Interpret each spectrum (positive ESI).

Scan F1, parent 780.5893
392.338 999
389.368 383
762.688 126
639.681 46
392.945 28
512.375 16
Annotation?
Best ion formula, uncertain: C45H83NO7P+. RT 60.6 min.

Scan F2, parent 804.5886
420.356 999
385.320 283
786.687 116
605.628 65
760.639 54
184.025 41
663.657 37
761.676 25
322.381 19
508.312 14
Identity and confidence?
The ion is C47H83NO7P+. A better scan would help confirm this. RT 60.6 min.

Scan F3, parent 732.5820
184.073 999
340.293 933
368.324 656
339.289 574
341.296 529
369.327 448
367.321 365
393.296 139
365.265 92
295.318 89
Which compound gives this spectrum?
No formula scored well. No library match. RT 60.6 min.

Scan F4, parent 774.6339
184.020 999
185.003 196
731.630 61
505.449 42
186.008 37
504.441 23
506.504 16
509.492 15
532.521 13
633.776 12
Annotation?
Best ion formula, uncertain: C44H89NO7P+. Another ion of the same compound would help confirm this. Much of the strong signal is not assigned to this ion. RT 60.9 min.

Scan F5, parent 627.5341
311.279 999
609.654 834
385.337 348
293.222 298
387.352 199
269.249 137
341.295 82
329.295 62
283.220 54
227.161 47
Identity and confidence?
The ion is C41H71O4+. A better scan would help confirm this. Much of the strong signal is not assigned to this ion. RT 61.1 min.

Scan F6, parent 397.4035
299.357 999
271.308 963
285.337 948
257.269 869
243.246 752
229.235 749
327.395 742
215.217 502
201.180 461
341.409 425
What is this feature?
Best ion formula, uncertain: C26H53O2+. A better scan would help confirm this. Much of the strong signal is not assigned to this ion. RT 61.2 min.

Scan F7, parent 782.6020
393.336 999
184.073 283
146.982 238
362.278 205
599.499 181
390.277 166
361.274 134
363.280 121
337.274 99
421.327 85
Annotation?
Tentatively the lipid PE 40:2 (C45H86NO8P, [M+H-H2O]+). A better scan would help confirm this. RT 61.4 min.
Peak formulas, by exact mass: 184.073 C5H15NO4P+; 337.274 C21H37O3+; 361.274 C23H37O3+; 390.277 C20H41NO4P+; 393.336 C25H45O3+

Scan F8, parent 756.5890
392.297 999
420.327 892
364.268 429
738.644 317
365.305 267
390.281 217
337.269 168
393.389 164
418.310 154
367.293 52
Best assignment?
Best ion formula, uncertain: C43H83NO7P+. A better scan would help confirm this. RT 61.7 min.

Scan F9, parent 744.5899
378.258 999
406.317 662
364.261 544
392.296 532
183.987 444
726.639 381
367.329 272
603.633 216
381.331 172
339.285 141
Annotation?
Best ion formula, uncertain: C42H83NO7P+. A better scan would help confirm this. RT 61.8 min.

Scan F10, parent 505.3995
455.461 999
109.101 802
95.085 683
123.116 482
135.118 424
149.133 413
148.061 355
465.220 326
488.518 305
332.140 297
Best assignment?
Best ion formula, uncertain: C30H53N2O4+. A better scan would help confirm this. RT 62.0 min.

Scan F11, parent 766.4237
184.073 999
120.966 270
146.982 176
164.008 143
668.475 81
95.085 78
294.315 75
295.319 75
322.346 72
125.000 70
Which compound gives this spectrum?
By mass alone: 95.085 C7H11+. No formula scored well. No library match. RT 62.2 min.

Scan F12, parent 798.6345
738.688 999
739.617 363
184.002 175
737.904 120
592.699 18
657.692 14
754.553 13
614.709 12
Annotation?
Best ion formula, uncertain: C46H89NO7P+. A better scan would help confirm this. Much of the strong signal is not assigned to this ion. RT 62.2 min.

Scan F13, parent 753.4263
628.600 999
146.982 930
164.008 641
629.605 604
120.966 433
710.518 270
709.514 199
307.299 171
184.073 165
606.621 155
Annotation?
No formula scored well. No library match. RT 62.2 min.

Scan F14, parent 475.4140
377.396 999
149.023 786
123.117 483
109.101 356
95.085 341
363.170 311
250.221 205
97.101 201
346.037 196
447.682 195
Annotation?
Best ion formula, uncertain: C31H55O3+. A better scan would help confirm this. RT 62.3 min.

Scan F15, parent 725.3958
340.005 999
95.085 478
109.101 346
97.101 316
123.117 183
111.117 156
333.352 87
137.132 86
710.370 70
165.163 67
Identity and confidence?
By mass alone: 137.132 C10H17+, 123.117 C9H15+, 111.117 C8H15+, 109.101 C8H13+, 97.101 C7H13+, 95.085 C7H11+. No formula scored well. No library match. RT 62.3 min.

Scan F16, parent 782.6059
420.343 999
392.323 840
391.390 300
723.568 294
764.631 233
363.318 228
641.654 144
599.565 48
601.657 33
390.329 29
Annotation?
The ion is C45H85NO7P+. A better scan would help confirm this. RT 62.4 min.

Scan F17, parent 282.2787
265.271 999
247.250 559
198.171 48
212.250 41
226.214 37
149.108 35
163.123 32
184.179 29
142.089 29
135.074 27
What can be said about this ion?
The ion is C18H36NO+. A better scan would help confirm this. Much of the strong signal is not assigned to this ion. RT 62.5 min.

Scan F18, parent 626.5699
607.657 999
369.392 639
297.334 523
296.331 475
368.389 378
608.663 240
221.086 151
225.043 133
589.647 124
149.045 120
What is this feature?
Best ion formula, uncertain: C38H76NO5+. A better scan would help confirm this. RT 62.6 min.

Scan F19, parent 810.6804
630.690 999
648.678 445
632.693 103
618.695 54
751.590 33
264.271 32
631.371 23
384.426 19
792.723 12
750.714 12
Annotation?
Likely the lipid HexCer 42:2;O2 (C48H91NO8, [M+H]+). RT 62.7 min.
Peak formulas, by exact mass: 630.690 C44H88N+ loss of C4H4O8

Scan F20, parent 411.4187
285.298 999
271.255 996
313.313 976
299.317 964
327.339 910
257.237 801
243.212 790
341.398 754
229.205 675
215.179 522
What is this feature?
Best ion formula, uncertain: C27H55O2+. A better scan would help confirm this. Much of the strong signal is not assigned to this ion. RT 62.7 min.

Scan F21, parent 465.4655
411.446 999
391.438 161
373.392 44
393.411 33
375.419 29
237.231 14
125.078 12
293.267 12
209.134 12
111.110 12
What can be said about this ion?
Best ion formula, uncertain: C31H61O2+. Another ion of the same compound would help confirm this. Much of the strong signal is not assigned to this ion. RT 62.7 min.

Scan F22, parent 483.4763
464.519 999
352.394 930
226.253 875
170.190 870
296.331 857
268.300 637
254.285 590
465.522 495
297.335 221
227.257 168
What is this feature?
Best ion formula, uncertain: C31H63O3+. A better scan would help confirm this. RT 62.7 min.

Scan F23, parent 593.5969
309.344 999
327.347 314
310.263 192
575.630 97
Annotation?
Best ion formula, uncertain: C38H77N2O2+. A better scan would help confirm this. Much of the strong signal is not assigned to this ion. RT 62.7 min.

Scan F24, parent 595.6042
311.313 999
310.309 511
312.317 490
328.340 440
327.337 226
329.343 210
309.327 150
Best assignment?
Best ion formula, uncertain: C38H77N2O2+. What was isolated is the M+2 isotope of that ion. RT 62.8 min.

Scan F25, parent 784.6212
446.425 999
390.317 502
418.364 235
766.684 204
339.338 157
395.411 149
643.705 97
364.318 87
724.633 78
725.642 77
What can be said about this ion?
[M+H]+ of PE O-40:3, C45H86NO7P. A better scan would help confirm this. RT 63.1 min.
Peak formulas, by exact mass: 390.317 C28H40N+

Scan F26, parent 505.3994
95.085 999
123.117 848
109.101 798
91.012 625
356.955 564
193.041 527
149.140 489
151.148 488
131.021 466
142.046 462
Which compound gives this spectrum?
Best ion formula, uncertain: C30H53N2O4+. A better scan would help confirm this. RT 63.1 min.
Peak formulas, by exact mass: 95.085 C7H11+; 109.101 C8H13+; 123.117 C9H15+; 151.148 C11H19+

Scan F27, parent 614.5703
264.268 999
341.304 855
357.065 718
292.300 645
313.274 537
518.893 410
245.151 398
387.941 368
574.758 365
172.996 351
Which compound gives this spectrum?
The ion is C37H76NO5+. RT 63.3 min.

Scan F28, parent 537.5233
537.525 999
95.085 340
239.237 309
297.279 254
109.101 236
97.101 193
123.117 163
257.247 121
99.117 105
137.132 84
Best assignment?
Ranked ion formulas (unconfirmed): C35H69O3+ (score 0.88, explains 93%). The first would be C35H68O3 as [M+H]+. Assuming C35H69O3+: fragment formulas: 297.279 C19H37O2+, 257.247 C16H33O2+, 239.237 C16H31O+, 137.132 C10H17+, 123.117 C9H15+, 109.101 C8H13+, 99.117 C7H15+, 97.101 C7H13+, 95.085 C7H11+. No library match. RT 63.3 min.

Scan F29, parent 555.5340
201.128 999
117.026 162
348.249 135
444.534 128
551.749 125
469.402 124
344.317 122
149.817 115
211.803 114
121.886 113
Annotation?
Best ion formula, uncertain: C35H71O4+. A better scan would help confirm this. RT 63.3 min.

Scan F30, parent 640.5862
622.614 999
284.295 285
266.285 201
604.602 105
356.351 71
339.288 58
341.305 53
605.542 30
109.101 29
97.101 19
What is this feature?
The ion is C39H78NO5+. Much of the strong signal is not assigned to this ion. RT 63.4 min.

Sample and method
Organism: Homo sapiens
MS platform: LTQ Orbitrap Velos
Preparation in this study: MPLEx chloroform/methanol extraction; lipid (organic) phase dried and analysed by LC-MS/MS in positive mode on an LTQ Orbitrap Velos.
Material: Calu-3 2B4 cells
Method: lipidomics, positive mode
Time: 3 hours
Treatment: MERS-CoV expressing RFP infection
Dataset: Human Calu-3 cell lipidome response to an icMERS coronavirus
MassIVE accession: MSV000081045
